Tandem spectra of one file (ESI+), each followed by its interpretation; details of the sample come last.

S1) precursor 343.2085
70.066=532[C4H8N+]  79.055=611[C6H7+]  81.070=740[C6H9+]  83.050=543[C5H7O+]  86.097=999[C5H12N+]  91.055=351[C7H7+]  93.070=690[C7H9+]  95.086=548[C7H11+]  107.050=422[C7H7O+]  107.086=527[C8H11+]  111.044=772[C6H7O2+]  116.071=709[C5H10NO2+]  119.086=380[C9H11+]  121.101=568[C9H13+]  135.117=567[C10H15+]  141.102=382[C7H13N2O+]  145.101=585  153.127=453[C10H17O+]  163.112=805  181.122=605  191.107=421  212.111=433
ID: Ion formula probably C14H27N6O4+. This spectrum alone may not be enough to confirm it. Eluted at 9.3 min.
Candidates for C14H26N6O4 [M+H]+, with the chance of each: alanylprolylarginine, CC(N)C(=O)N1CCCC1C(=O)NC(CCCN=C(N)N)C(=O)O (0.30); none of these (0.70)

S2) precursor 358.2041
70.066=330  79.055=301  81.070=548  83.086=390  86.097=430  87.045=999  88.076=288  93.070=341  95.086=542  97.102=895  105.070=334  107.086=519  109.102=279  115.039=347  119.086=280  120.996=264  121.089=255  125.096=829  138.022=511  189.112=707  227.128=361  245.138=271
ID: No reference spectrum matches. Candidate ion formulas, none certain: C18H32NO4S+ (92% of fragment height). If right, neutral C18H31NO4S, [M+H]+. Under C18H32NO4S+: assigned ions: 227.128 C12H19O4+, 189.112 C9H17O4+, 138.022 C3H8NO3S+, 125.096 C8H13O+, 120.996 C3H5O3S+, 119.086 C9H11+, 115.039 C5H7O3+, 109.102 C8H13+, 107.086 C8H11+, 105.070 C8H9+, 97.102 C7H13+, 95.086 C7H11+, 93.070 C7H9+, 88.076 C4H10NO+, 87.045 C4H7O2+, 86.097 C5H12N+, 83.086 C6H11+, 81.070 C6H9+, 79.055 C6H7+, 70.066 C4H8N+. Eluted at 9.3 min.

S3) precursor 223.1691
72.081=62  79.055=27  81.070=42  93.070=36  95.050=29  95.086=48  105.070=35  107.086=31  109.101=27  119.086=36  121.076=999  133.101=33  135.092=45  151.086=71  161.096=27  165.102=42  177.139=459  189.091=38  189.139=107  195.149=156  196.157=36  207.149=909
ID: Ion formula C14H23O2+; adduct and structure open. A better scan would help confirm this. Some main peaks are unassigned, so the spectrum may be mixed. Eluted at 9.2 min.

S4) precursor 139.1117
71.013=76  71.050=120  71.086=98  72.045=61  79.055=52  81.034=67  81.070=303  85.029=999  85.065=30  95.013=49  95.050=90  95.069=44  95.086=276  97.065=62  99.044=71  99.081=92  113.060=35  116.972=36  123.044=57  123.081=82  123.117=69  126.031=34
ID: Ion formula C9H15O+; adduct and structure open. Some main peaks are unassigned, so the spectrum may be mixed. Eluted at 9.2 min.

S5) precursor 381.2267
79.055=246[C6H7+]  81.070=380[C6H9+]  91.055=259[C7H7+]  93.070=381[C7H9+]  95.086=439[C7H11+]  105.070=267[C8H9+]  107.086=351[C8H11+]  109.065=298[C7H9O+]  109.102=206[C8H13+]  119.086=326[C9H11+]  120.045=619  121.048=297  121.101=204[C9H13+]  124.076=449  133.101=219[C10H13+]  159.080=232[C11H11O+]  177.091=253[C11H13O2+]  184.097=467  235.169=232[C15H23O2+]  271.169=284[C18H23O2+]  289.180=999[C18H25O3+ (C3H8O3 lost)]  381.228=744[precursor]
ID: Ion formula probably C21H33O6+. A better scan would help confirm this. Eluted at 9.3 min.

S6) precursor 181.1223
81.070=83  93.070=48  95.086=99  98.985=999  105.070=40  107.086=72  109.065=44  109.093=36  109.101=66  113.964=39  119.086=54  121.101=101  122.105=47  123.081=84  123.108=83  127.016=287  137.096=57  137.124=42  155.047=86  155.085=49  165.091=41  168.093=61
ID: Ion formula probably C11H17O2+. Some main peaks are unassigned, so the spectrum may be mixed. Eluted at 9.3 min.

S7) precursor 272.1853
70.066=683[C4H8N+]  81.071=290[C6H9+]  86.061=227[C4H8NO+]  88.076=999[C4H10NO+]  93.070=352[C7H9+]  95.086=334[C7H11+]  102.092=348[C5H12NO+]  106.087=599[C4H12NO2+]  107.086=333[C8H11+]  121.101=699[C9H13+]  122.105=491  123.108=249  149.133=272[C11H17+]  156.138=267[C9H18NO+]  157.007=788  161.071=489  177.127=382[C12H17O+ (C2H9NO3 lost)]  179.134=622  188.082=687  232.072=801  256.148=421  256.263=452
ID: Ion formula probably C14H26NO4+. Eluted at 9.3 min.

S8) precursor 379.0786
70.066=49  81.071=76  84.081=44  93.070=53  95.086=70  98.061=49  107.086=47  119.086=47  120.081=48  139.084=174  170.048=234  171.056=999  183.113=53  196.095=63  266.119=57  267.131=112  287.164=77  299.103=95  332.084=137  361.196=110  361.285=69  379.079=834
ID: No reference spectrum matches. Formula: undetermined. Fragments with one fitting formula: 95.086 C7H11+, 93.070 C7H9+. Eluted at 9.3 min.

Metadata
Organism or sample type: Streptomyces clavuligerus
Acquired on: Q Exactive
Extract: methanol
Genotype: nocE overexpression
Data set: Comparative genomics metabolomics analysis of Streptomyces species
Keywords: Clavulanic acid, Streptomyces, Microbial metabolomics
